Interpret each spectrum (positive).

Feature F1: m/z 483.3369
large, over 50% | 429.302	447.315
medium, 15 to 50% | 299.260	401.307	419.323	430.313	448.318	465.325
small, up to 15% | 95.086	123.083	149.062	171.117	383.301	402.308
Precursor loses H2O to 465.325, 2 H2O to 447.315. Low-mass fragments fit 171.117 C13H15+, 95.086 C7H11+. No confident formula. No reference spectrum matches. Retention time: 6.3 min.

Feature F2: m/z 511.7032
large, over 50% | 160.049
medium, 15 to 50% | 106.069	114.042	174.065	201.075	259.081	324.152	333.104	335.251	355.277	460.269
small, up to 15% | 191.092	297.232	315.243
No confident formula. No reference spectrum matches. Retention time: 4.4 min.

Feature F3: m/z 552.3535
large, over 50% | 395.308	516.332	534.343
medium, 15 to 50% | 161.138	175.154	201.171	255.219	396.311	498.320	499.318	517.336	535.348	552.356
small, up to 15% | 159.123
Precursor loses H2O to 534.343, 2 H2O to 516.332, 3 H2O to 498.320. No confident formula. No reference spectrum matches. Retention time: 5.2 min.

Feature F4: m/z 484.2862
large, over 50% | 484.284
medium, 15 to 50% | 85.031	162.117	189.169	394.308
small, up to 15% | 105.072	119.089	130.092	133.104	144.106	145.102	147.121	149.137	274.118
Low-mass fragments fit 145.102 C11H13+. No confident formula. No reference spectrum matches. Retention time: 5.6 min.

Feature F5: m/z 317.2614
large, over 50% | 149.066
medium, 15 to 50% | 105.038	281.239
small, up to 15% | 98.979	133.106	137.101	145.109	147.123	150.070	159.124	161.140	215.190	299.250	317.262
No confident formula. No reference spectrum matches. Retention time: 4.6 min.

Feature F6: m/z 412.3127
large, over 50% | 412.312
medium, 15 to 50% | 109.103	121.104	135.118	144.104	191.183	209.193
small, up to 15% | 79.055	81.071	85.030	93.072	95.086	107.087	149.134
Low-mass fragments fit 135.118 C10H15+, 95.086 C7H11+, 79.055 C6H7+. No confident formula. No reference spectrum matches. Retention time: 6.0 min.

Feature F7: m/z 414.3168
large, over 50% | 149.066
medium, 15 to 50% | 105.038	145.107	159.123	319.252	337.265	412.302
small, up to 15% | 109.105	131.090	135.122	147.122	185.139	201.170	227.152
Low-mass fragments fit 159.123 C6H15N4O+. No confident formula. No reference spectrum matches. Retention time: 4.8 min.

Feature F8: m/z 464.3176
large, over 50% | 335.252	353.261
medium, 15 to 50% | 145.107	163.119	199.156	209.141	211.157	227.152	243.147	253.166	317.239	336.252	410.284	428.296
Precursor loses 2 H2O to 428.296, 3 H2O to 410.284. No confident formula. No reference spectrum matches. Retention time: 4.5 min.

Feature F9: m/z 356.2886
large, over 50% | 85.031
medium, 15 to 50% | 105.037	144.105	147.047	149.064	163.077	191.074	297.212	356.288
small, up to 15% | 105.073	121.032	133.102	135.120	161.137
Low-mass fragments fit 133.102 C10H13+. No confident formula. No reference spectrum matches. Retention time: 5.7 min.

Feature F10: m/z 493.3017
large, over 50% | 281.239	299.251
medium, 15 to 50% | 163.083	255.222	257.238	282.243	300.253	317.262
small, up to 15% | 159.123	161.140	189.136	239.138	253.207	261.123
Low-mass fragments fit 161.140 C6H17N4O+, 159.123 C6H15N4O+. No confident formula. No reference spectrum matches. Retention time: 4.6 min.

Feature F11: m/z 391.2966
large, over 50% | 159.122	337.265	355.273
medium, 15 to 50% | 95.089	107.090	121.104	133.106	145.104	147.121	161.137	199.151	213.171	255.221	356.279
Precursor loses 3 H2O to 337.265. No confident formula. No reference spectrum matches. Retention time: 5.3 min.

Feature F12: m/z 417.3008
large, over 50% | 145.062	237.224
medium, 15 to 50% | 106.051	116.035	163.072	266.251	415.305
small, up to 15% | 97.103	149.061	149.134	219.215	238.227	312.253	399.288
Low-mass fragments fit 149.134 C11H17+, 116.035 C4H6NO3+, 106.051 C3H8NO3+. No confident formula. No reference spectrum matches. Retention time: 6.3 min.

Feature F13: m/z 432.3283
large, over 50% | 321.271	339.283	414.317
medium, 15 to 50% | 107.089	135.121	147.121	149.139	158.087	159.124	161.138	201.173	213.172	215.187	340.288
Precursor loses H2O to 414.317. No confident formula. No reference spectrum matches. Retention time: 4.7 min.

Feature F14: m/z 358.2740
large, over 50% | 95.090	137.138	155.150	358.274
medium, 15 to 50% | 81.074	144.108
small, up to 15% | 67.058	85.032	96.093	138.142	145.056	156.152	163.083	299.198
Tentative composition C23H36NO2+. This ion alone may not settle the call. Much of the strong signal is not assigned to this ion. Retention time: 4.7 min.

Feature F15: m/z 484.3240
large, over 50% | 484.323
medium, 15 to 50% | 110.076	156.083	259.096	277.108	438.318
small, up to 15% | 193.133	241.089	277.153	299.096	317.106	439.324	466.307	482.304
Precursor loses CH2O2 to 438.318. No confident formula. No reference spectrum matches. Retention time: 4.0 min.

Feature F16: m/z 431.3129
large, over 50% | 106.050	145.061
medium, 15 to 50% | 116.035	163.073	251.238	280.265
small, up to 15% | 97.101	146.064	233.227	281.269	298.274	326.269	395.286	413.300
Peaks explained: 280.265 C18H34NO+, 145.061 C5H9N2O3+, 106.050 C3H8NO3+. [M+H]+ of C22H42N2O6; a weak lead is N-3-hydroxy-13-methyl-hexadecanoyl glycyl-serine, CC(C)CCCCCCCCCCCC(O)CC(=O)NCC(=O)NC(CO)C(=O)O or something close to it. Class: Carboxylic acids and derivatives. (p = 0.64). Retention time: 6.6 min.
Candidates for C22H42N2O6 [M+H]+, with the chance of each: N-3-hydroxy-13-methyl-hexadecanoyl glycyl-serine, CC(C)CCCCCCCCCCCC(O)CC(=O)NCC(=O)NC(CO)C(=O)O 64%; CCCCCCCCCCCCCCC(O)CC(=O)NCC(=O)NC(CO)C(=O)O (in silico) 4%; other 32%

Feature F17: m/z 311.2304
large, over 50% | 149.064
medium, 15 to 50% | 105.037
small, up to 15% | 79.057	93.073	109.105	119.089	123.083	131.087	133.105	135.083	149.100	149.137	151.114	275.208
Precursor loses 2 H2O to 275.208. No confident formula. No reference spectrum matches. Retention time: 5.5 min.

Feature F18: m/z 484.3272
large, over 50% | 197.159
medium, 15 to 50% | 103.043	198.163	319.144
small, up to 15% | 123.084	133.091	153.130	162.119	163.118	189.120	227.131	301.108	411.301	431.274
Tentative composition C26H46NO7+. Much of the strong signal is not assigned to this ion. Retention time: 5.1 min.

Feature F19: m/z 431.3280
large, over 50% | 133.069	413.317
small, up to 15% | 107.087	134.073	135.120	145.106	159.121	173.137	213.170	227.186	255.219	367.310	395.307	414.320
Precursor loses H2O to 413.317, CH2O2 + H2O to 367.310. No confident formula. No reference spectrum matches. Retention time: 5.5 min.

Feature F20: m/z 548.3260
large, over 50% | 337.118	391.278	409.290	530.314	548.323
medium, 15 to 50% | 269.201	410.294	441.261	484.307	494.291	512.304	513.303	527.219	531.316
Precursor loses H2O to 530.314, 2 H2O to 512.304. No confident formula. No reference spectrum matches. Retention time: 4.8 min.

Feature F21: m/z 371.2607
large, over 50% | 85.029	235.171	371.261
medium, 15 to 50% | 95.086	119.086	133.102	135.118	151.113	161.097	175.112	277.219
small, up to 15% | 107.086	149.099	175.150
[M+H]+ of C24H34O3; best candidate, uncertain: 3-oxochola-4,6-dien-24-oate, CC(CCC(=O)O)C1CCC2C3C=CC4=CC(=O)CCC4(C)C3CCC12C. Class: Steroids and steroid derivatives. (p = 0.55). Retention time: 6.4 min.
Candidates for C24H34O3 [M+H]+, with the chance of each: 3-oxochola-4,6-dien-24-oate, CC(CCC(=O)O)C1CCC2C3C=CC4=CC(=O)CCC4(C)C3CCC12C 55%; CC(CCC(=O)O)C1CCC2C3C=CC4=CCCC(=O)C4(C)C3CCC12C 6%; CC(CC(=O)O)C1CCC2C3C=CC4=CC(=O)CC(C)C4(C)C3CCC12C 4%; other 35%

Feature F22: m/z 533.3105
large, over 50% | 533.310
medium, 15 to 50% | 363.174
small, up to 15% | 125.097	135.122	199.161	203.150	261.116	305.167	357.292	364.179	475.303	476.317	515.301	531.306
Precursor loses H2O to 515.301. Low-mass fragments fit 125.097 C8H13O+. No confident formula. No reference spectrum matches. Retention time: 5.2 min.

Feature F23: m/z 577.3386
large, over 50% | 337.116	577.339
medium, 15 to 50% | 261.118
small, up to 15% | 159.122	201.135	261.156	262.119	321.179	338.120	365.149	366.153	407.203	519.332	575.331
Tentative composition C30H50NaO9+. This ion alone may not settle the call. Retention time: 5.2 min.

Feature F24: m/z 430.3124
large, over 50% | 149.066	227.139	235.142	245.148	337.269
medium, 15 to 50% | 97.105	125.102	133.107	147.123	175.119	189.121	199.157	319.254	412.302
Precursor loses H2O to 412.302. Low-mass fragments fit 147.123 C5H15N4O+. No confident formula. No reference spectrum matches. Retention time: 4.8 min.

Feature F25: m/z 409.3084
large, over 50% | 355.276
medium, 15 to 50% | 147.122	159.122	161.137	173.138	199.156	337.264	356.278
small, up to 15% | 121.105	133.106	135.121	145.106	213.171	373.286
Precursor loses 2 H2O to 373.286, 3 H2O to 355.276. No confident formula. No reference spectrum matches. Retention time: 5.1 min.

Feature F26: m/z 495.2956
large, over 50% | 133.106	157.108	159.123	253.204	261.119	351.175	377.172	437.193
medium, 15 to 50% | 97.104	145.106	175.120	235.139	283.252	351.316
Low-mass fragments fit 159.123 C6H15N4O+. No confident formula. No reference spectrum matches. Retention time: 4.9 min.

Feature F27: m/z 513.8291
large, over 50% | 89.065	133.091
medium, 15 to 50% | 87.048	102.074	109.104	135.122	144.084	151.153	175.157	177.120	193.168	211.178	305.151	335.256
No confident formula. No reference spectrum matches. Retention time: 3.9 min.

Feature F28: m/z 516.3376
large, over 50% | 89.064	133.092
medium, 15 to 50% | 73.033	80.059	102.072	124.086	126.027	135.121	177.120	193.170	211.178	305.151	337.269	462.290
No confident formula. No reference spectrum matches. Retention time: 4.0 min.

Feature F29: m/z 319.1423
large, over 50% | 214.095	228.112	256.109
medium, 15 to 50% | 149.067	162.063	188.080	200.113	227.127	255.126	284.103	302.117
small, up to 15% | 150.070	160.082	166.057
Precursor loses NH3 to 302.117, CH2O2 + H2O to 255.126. No confident formula. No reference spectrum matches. Retention time: 3.9 min.

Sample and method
Sample origin: Homo sapiens
Mass spectrometer: maXis
Preparation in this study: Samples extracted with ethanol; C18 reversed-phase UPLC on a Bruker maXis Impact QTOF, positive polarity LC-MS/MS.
Material: feces
Clinical group: healthy late preterm infant
Method: C18 RP-UPLC maXis Impact positive mode
Tags: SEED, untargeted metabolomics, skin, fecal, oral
